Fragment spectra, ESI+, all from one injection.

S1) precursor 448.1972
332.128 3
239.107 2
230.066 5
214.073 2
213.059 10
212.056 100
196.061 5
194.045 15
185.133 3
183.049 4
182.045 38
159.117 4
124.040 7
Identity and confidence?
Tentative formulas, best first: C23H30NO8+ 0.76. Under C23H30NO8+: peaks explained: 230.066 C9H12NO6+, 212.056 C9H10NO5+, 196.061 C9H10NO4+, 194.045 C9H8NO4+, 182.045 C8H8NO4+. Retention time: 420 s.

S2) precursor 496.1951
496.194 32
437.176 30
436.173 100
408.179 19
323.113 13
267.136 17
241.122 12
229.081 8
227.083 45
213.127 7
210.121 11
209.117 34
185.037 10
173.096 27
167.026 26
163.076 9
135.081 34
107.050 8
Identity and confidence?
Probably not a sample metabolite as such: calcium adduct ion, CaC18H36N2O11+. (p = 0.55). Retention time: 417 s.

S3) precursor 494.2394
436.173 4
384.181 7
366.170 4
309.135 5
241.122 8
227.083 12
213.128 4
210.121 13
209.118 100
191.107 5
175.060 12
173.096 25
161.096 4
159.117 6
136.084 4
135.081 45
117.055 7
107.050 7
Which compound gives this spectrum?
By mass alone: 159.117 C12H15+, 135.081 C9H11O+, 117.055 C5H9O3+, 107.050 C7H7O+. Retention time: 415 s.

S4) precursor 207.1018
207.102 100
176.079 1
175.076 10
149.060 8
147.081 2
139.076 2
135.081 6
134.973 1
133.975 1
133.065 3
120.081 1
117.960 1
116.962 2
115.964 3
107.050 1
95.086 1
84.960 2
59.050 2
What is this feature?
Mass differences fit CH4O to 175.076, C2H4O2 to 147.081. Tentative formulas, best first: C12H15O3+ 0.67. Under C12H15O3+: fragment formulas: 175.076 C11H11O2+, 149.060 C9H9O2+, 147.081 C10H11O+, 139.076 C8H11O2+, 135.081 C9H11O+, 133.065 C9H9O+, 107.050 C7H7O+, 95.086 C7H11+, 59.050 C3H7O+. Retention time: 410 s.

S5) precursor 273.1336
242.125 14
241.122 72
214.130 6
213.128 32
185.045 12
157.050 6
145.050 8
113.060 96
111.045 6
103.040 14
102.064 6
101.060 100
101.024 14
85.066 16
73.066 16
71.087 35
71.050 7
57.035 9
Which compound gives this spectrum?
Tentative composition C13H21O6+. Another ion of the same compound would help confirm this. (p = 0.72). Retention time: 418 s.
Peaks: 185.045 C8H9O5+ (C5H12O lost); 157.050 C7H9O4+; 145.050 C6H9O4+; 113.060 C6H9O2+; 111.045 C6H7O2+; 103.040 C4H7O3+; 101.060 C5H9O2+; 101.024 C4H5O3+; 85.066 C5H9O+; 73.066 C4H9O+; 71.087 C5H11+; 71.050 C4H7O+; 57.035 C3H5O+

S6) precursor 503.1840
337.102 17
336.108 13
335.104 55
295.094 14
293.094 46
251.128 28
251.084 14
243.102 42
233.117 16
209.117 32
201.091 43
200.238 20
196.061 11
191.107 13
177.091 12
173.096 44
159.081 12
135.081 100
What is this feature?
By mass alone: 135.081 C9H11O+. Tentative formulas, best first: C25H31N2O7S+ 0.32. Retention time: 416 s.

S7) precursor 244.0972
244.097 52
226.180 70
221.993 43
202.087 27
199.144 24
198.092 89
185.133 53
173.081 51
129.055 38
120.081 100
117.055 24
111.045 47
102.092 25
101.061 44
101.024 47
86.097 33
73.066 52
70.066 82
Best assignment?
Tentative composition C14H14NO3+. (p = 0.79). Retention time: 413 s.
Peaks: 244.097 C14H14NO3+ (precursor); 202.087 C12H12NO2+ (C2H2O lost); 198.092 C13H12NO+ (CH2O2 lost); 129.055 C6H9O3+; 120.081 C8H10N+; 117.055 C5H9O3+; 111.045 C6H7O2+; 101.061 C5H9O2+; 101.024 C4H5O3+; 73.066 C4H9O+; 70.066 C4H8N+

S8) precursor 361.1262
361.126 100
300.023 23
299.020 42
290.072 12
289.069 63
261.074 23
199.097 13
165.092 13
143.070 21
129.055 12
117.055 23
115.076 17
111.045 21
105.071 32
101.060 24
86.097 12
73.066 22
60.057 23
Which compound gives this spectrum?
By mass alone: 129.055 C6H9O3+, 117.055 C5H9O3+, 115.076 C6H11O2+, 111.045 C6H7O2+, 105.071 C8H9+, 101.060 C5H9O2+, 86.097 C5H12N+. Retention time: 413 s.

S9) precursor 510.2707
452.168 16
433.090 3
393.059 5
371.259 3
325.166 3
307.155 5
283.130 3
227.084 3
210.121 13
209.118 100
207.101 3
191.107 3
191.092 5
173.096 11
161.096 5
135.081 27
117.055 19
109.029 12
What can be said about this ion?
C26H40NO9+; most likely C26H36O9 as [M+NH4]+. No structure assigned. Class: Benzene and substituted derivatives. (p = 0.75). Retention time: 416 s.
Peaks: 307.155 C17H23O5+; 209.118 C12H17O3+; 191.092 C8H15O5+; 173.096 C12H13O+; 161.096 C11H13O+; 135.081 C9H11O+; 117.055 C5H9O3+; 109.029 C6H5O2+

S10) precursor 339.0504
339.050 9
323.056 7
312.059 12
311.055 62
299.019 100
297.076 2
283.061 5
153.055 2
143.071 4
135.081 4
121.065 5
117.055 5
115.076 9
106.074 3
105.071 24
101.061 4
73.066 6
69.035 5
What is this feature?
Tentative formulas, best first: C18H11O7+ 0.69. The first would be C18H10O7 as [M+H]+. Under C18H11O7+: peaks explained: 311.055 C17H11O6+, 283.061 C16H11O5+. Retention time: 419 s.

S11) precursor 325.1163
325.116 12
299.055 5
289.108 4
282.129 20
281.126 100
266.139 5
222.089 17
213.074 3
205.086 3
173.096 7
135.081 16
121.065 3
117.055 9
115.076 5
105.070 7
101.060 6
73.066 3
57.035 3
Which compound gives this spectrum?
By mass alone: 135.081 C9H11O+, 117.055 C5H9O3+, 105.070 C8H9+, 101.060 C5H9O2+. Retention time: 412 s.

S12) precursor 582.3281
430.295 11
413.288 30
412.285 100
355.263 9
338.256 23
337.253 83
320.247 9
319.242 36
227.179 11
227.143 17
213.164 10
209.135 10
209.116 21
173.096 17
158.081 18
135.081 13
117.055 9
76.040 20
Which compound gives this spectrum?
By mass alone: 135.081 C9H11O+, 117.055 C5H9O3+, 76.040 C2H6NO2+. Retention time: 411 s.

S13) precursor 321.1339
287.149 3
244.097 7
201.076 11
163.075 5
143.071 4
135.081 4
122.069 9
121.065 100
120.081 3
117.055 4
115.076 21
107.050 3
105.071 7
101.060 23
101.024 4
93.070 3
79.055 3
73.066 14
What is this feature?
By mass alone: 121.065 C8H9O+, 115.076 C6H11O2+, 105.071 C8H9+, 101.060 C5H9O2+, 73.066 C4H9O+. Retention time: 413 s.

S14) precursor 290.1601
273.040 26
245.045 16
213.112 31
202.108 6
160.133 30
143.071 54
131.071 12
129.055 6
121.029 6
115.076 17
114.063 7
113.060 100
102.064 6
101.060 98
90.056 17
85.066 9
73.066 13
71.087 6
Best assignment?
Tentative composition C13H24NO6+. (p = 0.77). Retention time: 417 s.
Peaks: 202.108 C9H16NO4+ (C4H8O2 lost); 160.133 C8H18NO2+; 143.071 C7H11O3+; 131.071 C6H11O3+; 129.055 C6H9O3+; 121.029 C7H5O2+; 115.076 C6H11O2+; 113.060 C6H9O2+; 101.060 C5H9O2+; 85.066 C5H9O+; 73.066 C4H9O+; 71.087 C5H11+

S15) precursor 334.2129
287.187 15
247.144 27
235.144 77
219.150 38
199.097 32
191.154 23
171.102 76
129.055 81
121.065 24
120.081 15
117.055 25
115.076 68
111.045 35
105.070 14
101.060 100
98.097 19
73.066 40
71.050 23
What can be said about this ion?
By mass alone: 129.055 C6H9O3+, 121.065 C8H9O+, 120.081 C8H10N+, 117.055 C5H9O3+, 115.076 C6H11O2+, 111.045 C6H7O2+, 105.070 C8H9+, 101.060 C5H9O2+, 98.097 C6H12N+, 71.050 C4H7O+. Tentative formulas, best first: C18H28N3O3+ 0.43. Retention time: 412 s.

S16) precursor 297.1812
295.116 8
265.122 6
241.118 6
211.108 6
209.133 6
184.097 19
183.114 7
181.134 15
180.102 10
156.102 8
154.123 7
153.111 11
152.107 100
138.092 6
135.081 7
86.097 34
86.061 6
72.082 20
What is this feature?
Tentative composition C15H25N2O4+. The call may need more than this one scan. (p = 0.70). Retention time: 417 s.
Peaks: 241.118 C11H17N2O4+ (C4H8 lost); 211.108 C10H15N2O3+ (C5H10O lost); 184.097 C9H14NO3+; 183.114 C9H15N2O2+; 181.134 C10H17N2O+; 180.102 C10H14NO2+; 156.102 C8H14NO2+; 154.123 C9H16NO+; 152.107 C9H14NO+; 138.092 C8H12NO+; 135.081 C9H11O+; 86.097 C5H12N+; 86.061 C4H8NO+; 72.082 C4H10N+

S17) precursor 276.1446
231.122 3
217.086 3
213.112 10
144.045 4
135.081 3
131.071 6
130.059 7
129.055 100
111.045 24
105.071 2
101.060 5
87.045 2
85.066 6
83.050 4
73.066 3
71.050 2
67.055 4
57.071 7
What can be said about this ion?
Tentative composition C12H22NO6+. The call may need more than this one scan. (p = 0.57). Retention time: 411 s.
Peaks: 213.112 C11H17O4+ (CH5NO2 lost); 144.045 C9H6NO+; 131.071 C6H11O3+; 129.055 C6H9O3+; 111.045 C6H7O2+; 101.060 C5H9O2+; 85.066 C5H9O+; 57.071 C4H9+

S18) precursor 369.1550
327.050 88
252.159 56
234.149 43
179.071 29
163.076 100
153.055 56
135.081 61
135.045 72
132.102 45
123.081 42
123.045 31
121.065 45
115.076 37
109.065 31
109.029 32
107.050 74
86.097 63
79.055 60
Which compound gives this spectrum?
By mass alone: 135.081 C9H11O+, 132.102 C6H14NO2+, 123.081 C8H11O+, 123.045 C7H7O2+, 121.065 C8H9O+, 115.076 C6H11O2+, 109.065 C7H9O+, 109.029 C6H5O2+, 107.050 C7H7O+, 86.097 C5H12N+, 79.055 C6H7+. Retention time: 414 s.

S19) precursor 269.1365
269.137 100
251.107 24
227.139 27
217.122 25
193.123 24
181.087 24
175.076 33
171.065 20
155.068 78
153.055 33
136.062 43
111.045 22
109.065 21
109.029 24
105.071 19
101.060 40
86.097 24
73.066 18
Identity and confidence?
By mass alone: 136.062 C5H6N5+, 105.071 C8H9+, 101.060 C5H9O2+, 86.097 C5H12N+. Retention time: 412 s.

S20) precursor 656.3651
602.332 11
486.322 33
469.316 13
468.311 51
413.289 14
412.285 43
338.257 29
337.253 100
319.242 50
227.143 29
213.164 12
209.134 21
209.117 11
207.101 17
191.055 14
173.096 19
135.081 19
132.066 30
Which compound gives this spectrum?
By mass alone: 135.081 C9H11O+, 132.066 C5H10NO3+. Retention time: 413 s.

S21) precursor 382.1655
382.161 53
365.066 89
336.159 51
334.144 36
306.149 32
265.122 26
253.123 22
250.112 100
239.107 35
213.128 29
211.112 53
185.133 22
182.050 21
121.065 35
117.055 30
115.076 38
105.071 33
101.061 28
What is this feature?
Mass differences fit C5H7NO3 to 253.123. By mass alone: 121.065 C8H9O+, 117.055 C5H9O3+, 115.076 C6H11O2+, 105.071 C8H9+, 101.061 C5H9O2+. Retention time: 419 s.

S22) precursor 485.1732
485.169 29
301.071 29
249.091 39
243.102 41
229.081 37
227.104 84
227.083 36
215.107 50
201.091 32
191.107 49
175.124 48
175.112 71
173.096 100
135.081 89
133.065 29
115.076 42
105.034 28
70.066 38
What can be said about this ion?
By mass alone: 135.081 C9H11O+, 115.076 C6H11O2+, 70.066 C4H8N+. Tentative formulas, best first: C25H29N2O6S+ 0.09. Retention time: 419 s.

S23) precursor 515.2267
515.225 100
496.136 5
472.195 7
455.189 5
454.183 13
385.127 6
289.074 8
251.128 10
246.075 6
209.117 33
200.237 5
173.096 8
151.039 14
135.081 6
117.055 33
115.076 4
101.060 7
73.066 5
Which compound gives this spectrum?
Tentative composition C26H36NaO9+. Class: Benzene and substituted derivatives. Another ion of the same compound would help confirm this. (p = 0.72). Retention time: 415 s.
Peaks: 515.225 C26H36NaO9+ (precursor); 385.127 C19H22NaO7+; 251.128 C14H19O4+; 246.075 C10H14O7+•; 209.117 C12H17O3+; 173.096 C12H13O+; 151.039 C8H7O3+; 135.081 C9H11O+; 117.055 C5H9O3+; 115.076 C6H11O2+; 101.060 C5H9O2+; 73.066 C4H9O+

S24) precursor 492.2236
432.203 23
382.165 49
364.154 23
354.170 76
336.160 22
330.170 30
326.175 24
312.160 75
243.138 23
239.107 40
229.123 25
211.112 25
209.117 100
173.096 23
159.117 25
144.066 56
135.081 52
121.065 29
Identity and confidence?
Tentative formulas, best first: C25H34NO9+ 0.51. Under C25H34NO9+: peaks explained: 432.203 C23H30NO7+, 382.165 C22H24NO5+, 354.170 C21H24NO4+, 330.170 C19H24NO4+, 326.175 C20H24NO3+, 312.160 C19H22NO3+, 243.138 C16H19O2+, 239.107 C16H15O2+, 229.123 C15H17O2+, 211.112 C15H15O+, 209.117 C12H17O3+, 173.096 C12H13O+, 159.117 C12H15+, 135.081 C9H11O+, 121.065 C8H9O+. Retention time: 418 s.

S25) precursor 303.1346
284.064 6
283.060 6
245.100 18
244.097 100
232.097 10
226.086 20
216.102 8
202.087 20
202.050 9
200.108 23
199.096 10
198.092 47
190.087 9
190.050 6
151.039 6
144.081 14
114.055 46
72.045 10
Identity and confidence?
Tentative composition C16H19N2O4+. (p = 0.61). Retention time: 413 s.
Peaks: 244.097 C14H14NO3+ (C2H5NO lost); 232.097 C13H14NO3+ (C3H5NO lost); 226.086 C14H12NO2+ (C2H7NO2 lost); 216.102 C13H14NO2+ (C3H5NO2 lost); 202.087 C12H12NO2+; 202.050 C11H8NO3+; 200.108 C13H14NO+; 198.092 C13H12NO+; 190.087 C11H12NO2+; 190.050 C10H8NO3+; 151.039 C8H7O3+; 144.081 C10H10N+; 114.055 C5H8NO2+; 72.045 C3H6NO+

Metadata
Sample origin: Fusarium fujikuroi
Acquired on: Q Exactive
Run details: medium: low-nitrogen ICI medium (6 mM NH4NO3); treatment: conditioned medium of R. solanacearum ΔrmyA mutant (no ralsolamycin); material: culture extract
Title: Fusarium
